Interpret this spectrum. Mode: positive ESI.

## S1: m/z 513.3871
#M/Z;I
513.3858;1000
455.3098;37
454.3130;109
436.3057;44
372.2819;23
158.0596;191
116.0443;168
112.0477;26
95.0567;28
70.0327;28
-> Mass differences fit C3H9N to 454.3130. Observed at 3.1 min.

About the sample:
Species: Cyanobacteria
MS platform: maXis
Preparation in this study: Extracts and SPE fractions; UltiMate 3000 UPLC, Kinetex 1.7 um C18 column (50x2.1 mm), maXis Impact HD Q-TOF with ESI, Bruker.
Study design: Cyanobacteria crude extracts and solid-phase extraction (SPE) fractions were analysed by LC-MS/MS for molecular networking. The runs include extracts, fractions, pooled QC and methanol blanks, with no designed comparison between conditions.
Method: C18 reversed phase, ESI, maXis Q-TOF
Dataset: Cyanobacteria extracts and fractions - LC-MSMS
